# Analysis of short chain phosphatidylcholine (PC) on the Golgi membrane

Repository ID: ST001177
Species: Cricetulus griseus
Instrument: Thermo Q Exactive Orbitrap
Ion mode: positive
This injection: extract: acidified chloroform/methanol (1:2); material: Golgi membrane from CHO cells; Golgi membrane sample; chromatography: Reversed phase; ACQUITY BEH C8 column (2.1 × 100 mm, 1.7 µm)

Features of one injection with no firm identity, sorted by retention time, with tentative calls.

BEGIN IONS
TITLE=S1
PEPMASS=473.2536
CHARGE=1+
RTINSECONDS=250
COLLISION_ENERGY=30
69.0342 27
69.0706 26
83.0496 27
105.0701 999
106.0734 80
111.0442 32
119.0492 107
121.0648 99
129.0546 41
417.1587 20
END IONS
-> Fragment formulas: 129.0546 C6H9O3+, 121.0648 C8H9O+, 119.0492 C8H7O+, 105.0701 C8H9+. Ion formula probably C27H37O7+. Confidence 0.51.

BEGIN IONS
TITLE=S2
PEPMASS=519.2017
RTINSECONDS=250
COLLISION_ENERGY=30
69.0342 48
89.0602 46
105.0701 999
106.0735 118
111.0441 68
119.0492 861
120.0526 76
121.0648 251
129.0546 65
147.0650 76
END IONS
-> By mass alone: 129.0546 C6H9O3+, 121.0648 C8H9O+, 111.0441 C6H7O2+, 105.0701 C8H9+. Tentative formulas, best first: C29H28N4NaO4+ 0.23. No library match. The spectrum may be mixed.

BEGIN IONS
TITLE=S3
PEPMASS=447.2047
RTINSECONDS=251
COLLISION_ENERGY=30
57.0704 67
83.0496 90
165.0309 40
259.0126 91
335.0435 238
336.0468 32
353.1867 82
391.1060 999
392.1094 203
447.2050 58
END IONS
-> By mass alone: 83.0496 C5H7O+, 57.0704 C4H9+. No formula scored well. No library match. The spectrum may be mixed.

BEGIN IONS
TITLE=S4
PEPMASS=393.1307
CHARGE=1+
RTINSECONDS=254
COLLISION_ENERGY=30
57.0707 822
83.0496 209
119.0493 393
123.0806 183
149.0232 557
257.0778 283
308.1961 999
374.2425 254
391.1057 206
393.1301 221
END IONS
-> Fragment formulas: 149.0232 C8H5O3+, 119.0493 C8H7O+, 83.0496 C5H7O+, 57.0707 C4H9+. Ion formula probably C21H22NaO6+. Confidence 0.68.
Candidates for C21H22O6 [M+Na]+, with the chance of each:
- Planinin, COc1ccc(C2OCC3C(c4ccc5c(c4)OCO5)OCC23)cc1OC 10%
- something else 90%

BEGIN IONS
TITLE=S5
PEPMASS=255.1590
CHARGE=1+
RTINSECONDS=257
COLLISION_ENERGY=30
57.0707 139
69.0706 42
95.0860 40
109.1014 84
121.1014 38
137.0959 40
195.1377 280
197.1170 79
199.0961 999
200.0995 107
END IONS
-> Mass differences fit C4H8 to 199.0961, C2H4O2 to 195.1377. Fragments: 199.0961 C10H15O4+, 195.1377 C12H19O2+, 57.0707 C4H9+. C14H23O4+; most likely C14H22O4 as [M+H]+. No structure assigned. Confidence 0.82.

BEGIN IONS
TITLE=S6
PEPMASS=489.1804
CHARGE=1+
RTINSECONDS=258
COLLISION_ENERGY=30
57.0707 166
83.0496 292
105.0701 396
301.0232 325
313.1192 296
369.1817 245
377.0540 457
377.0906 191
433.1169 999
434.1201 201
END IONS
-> By mass alone: 105.0701 C8H9+, 83.0496 C5H7O+. No formula scored well. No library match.

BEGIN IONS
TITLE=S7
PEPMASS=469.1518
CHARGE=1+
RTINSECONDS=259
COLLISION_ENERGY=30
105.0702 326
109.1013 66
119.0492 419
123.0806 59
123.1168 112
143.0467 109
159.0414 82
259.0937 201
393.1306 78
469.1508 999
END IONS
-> By mass alone: 123.0806 C8H11O+, 109.1013 C8H13+, 105.0702 C8H9+. No formula scored well. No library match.

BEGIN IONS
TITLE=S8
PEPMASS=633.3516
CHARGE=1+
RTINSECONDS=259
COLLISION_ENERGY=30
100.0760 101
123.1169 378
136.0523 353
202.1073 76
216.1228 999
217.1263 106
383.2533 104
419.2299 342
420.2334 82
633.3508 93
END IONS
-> By mass alone: 100.0760 C5H10NO+. No formula scored well. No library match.
